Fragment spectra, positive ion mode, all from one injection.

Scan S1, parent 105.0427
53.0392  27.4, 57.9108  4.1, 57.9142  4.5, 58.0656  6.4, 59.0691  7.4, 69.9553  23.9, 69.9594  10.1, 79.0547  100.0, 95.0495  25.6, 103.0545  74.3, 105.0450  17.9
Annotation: No confident formula. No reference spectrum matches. Retention 12.4 min.

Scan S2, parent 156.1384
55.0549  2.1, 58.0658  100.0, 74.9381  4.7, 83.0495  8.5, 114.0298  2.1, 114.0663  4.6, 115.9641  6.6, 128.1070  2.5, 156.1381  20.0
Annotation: Tentatively Triacetonamine, CC1(C)CC(=O)CC(C)(C)N1 or a related isomer (C9H17NO, [M+H]+). Class: Piperidines. Confidence 0.67. Retention 12.4 min.
Candidates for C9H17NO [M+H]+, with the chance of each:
  42% Triacetonamine, CC1(C)CC(=O)CC(C)(C)N1
  58% none of these
Assigned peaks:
  156.1381: precursor
  83.0495: C5H7O+ (loss of C4H11N)
  58.0658: C3H8N+ (loss of C6H10O)

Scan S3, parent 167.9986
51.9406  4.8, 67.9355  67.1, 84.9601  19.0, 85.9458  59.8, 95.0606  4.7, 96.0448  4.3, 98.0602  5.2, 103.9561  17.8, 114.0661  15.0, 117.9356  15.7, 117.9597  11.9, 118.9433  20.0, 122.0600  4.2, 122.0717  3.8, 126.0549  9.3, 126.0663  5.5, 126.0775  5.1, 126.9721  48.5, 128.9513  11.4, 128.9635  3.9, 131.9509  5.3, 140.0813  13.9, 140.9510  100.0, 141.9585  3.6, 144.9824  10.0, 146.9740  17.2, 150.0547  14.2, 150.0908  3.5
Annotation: Likely inorganic or metal-containing ion. Confidence 0.80. Retention 12.4 min.

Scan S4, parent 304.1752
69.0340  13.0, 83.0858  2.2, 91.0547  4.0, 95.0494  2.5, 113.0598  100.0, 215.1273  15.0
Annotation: Likely C=C(C)C(=O)OCCOCCOCCOC(=O)C(=C)C (C14H22O6, [M+NH4]+). Class: Carboxylic acids and derivatives. Confidence 0.74. Retention 12.4 min.
Candidates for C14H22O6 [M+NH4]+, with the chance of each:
  74% C=C(C)C(=O)OCCOCCOCCOC(=O)C(=C)C
  26% none of these
Assigned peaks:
  215.1273: C11H19O4+ (loss of C3H7NO2)
  113.0598: C6H9O2+ from *CCOC(=O)C(=C)C
  91.0547: C7H7+
  69.0340: C4H5O+ from *C(=O)C(=C)C

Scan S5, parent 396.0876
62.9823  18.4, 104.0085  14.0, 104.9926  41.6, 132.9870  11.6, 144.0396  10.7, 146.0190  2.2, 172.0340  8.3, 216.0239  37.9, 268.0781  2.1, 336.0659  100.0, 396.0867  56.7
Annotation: Losses from the precursor: C2H4O2 to 336.0659, C6H12O6 to 216.0239. No confident formula. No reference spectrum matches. Retention 12.4 min.

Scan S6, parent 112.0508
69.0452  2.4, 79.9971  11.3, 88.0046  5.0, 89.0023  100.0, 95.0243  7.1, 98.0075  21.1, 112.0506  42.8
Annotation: Best ion formula, uncertain: C4H6N3O+. Much of the strong signal is not assigned to this ion. Retention 12.4 min.

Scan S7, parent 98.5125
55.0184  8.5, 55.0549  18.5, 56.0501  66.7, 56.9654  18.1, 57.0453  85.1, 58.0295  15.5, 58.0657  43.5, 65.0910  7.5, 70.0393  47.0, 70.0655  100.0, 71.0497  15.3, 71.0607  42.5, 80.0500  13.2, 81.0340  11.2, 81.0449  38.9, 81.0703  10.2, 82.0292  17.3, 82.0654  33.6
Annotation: No confident formula. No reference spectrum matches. Retention 12.4 min.

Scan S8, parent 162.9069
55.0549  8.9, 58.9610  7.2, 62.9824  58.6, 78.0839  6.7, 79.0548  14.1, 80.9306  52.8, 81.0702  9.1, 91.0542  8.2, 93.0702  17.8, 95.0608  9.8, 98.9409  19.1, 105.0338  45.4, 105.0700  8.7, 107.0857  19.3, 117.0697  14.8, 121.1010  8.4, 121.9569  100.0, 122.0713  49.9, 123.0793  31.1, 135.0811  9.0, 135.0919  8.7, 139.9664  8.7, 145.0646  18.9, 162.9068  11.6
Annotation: No confident formula. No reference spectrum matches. Retention 12.5 min.

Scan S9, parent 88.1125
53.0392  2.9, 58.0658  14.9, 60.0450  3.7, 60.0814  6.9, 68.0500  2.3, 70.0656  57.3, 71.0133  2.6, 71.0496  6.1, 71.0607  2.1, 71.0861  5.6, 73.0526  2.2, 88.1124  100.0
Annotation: C5H14N+; most likely C5H13N as [M+H]+. No structure assigned. Retention 12.5 min.

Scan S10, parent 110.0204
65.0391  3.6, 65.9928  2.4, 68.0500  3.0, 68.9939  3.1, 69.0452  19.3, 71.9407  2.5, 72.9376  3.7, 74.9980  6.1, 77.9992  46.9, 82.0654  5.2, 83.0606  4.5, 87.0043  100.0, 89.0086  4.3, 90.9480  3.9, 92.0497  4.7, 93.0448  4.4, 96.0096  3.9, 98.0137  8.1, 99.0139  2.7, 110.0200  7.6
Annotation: No confident formula. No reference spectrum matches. Retention 12.5 min.

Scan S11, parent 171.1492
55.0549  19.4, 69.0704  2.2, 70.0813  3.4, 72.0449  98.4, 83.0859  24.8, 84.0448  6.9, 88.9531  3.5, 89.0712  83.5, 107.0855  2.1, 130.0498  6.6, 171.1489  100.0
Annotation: C9H19N2O+; most likely C9H18N2O as [M+H]+. No structure assigned. Confidence 0.88. Retention 12.5 min.
Candidates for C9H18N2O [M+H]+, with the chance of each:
  35% 3-Cyclohexyl-1,1-dimethylurea, CN(C)C(=O)NC1CCCCC1
  65% none of these
Assigned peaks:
  171.1489: precursor
  89.0712: C3H9N2O+ (loss of C6H10)
  84.0448: C4H6NO+ (loss of C5H13N)
  83.0859: C6H11+ (loss of C3H8N2O)
  72.0449: C3H6NO+ (loss of C6H13N)
  55.0549: C4H7+

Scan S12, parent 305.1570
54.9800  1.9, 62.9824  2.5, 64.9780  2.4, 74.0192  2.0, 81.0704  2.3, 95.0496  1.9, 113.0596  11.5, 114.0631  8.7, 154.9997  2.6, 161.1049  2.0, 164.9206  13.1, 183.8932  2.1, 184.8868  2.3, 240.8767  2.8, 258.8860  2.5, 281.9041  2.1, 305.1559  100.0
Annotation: Fragments with one fitting formula: 113.0596 C6H9O2+, 95.0496 C6H7O+. No confident formula. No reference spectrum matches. Retention 12.5 min.

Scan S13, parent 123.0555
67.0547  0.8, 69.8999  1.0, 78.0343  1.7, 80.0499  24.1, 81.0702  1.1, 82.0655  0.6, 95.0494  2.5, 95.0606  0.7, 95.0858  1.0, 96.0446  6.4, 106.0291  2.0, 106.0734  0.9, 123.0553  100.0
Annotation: Tentatively Nicotinamide, NC(=O)c1cccnc1 or a related isomer (C6H6N2O, [M+H]+). Confidence 0.64. Retention 12.6 min.
Candidates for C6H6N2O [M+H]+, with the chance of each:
  40% Nicotinamide, NC(=O)c1cccnc1
  60% none of these
Assigned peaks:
  123.0553: precursor
  106.0291: C6H4NO+ (loss of NH3)
  96.0446: C5H6NO+ (loss of HCN)
  80.0499: C5H6N+ (loss of HNCO)
  78.0343: C5H4N+ (loss of CH3NO)

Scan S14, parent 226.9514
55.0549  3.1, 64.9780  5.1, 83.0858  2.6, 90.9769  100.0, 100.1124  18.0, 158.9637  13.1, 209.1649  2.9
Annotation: Likely salt cluster ion: C3H3O6Na4+. Confidence 0.97. Retention 12.8 min.

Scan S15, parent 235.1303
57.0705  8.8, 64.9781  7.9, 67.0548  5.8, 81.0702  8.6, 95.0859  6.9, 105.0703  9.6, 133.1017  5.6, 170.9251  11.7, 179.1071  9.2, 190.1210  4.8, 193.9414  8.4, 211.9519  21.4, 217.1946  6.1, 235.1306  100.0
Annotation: Best ion formula, uncertain: C12H20NaO3+. The call may need more than this one scan. Retention 12.8 min.

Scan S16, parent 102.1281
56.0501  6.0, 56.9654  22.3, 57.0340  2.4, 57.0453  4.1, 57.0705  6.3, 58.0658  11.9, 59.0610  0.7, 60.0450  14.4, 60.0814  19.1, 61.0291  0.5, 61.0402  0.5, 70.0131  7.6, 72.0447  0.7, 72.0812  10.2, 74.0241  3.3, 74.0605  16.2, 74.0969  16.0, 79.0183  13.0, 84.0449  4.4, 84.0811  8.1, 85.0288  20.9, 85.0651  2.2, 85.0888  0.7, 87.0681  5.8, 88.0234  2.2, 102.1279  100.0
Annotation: Losses from the precursor: C2H4 to 74.0969, C3H6 to 60.0814, C2H7N to 57.0705. Fragments with one fitting formula: 74.0969 C4H12N+, 72.0812 C4H10N+. No confident formula. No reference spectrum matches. Retention 12.8 min.

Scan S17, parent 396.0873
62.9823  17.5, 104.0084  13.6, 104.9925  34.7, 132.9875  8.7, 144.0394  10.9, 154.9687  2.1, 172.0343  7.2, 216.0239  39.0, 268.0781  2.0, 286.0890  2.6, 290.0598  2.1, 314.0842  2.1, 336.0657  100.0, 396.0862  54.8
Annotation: Losses from the precursor: C2H4O2 to 336.0657, C6H12O6 to 216.0239. No confident formula. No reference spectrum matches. Retention 12.8 min.

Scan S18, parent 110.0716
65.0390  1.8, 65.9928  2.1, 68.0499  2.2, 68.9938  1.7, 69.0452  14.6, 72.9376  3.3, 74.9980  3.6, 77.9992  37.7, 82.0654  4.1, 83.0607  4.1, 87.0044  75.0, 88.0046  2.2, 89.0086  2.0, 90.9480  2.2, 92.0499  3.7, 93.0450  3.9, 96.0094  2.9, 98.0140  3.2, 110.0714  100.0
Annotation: C5H8N3+; most likely C5H7N3 as [M+H]+. No structure assigned. Retention 12.8 min.

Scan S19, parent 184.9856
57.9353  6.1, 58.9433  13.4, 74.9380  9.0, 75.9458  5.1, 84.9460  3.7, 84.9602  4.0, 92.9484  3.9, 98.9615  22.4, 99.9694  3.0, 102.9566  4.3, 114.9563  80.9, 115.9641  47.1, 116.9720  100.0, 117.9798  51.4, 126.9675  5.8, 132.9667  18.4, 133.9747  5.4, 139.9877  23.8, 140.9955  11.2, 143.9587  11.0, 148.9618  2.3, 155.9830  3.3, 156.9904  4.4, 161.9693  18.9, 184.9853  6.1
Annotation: Likely inorganic or metal-containing ion. Confidence 0.80. Retention 12.8 min.

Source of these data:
Acquired on: Q Exactive Plus
Sample: run type: blank
Title: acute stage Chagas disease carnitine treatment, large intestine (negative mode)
Keywords: Chagas disease, acute stage, Trypanosoma cruzi, carnitine, benznidazole
Accession: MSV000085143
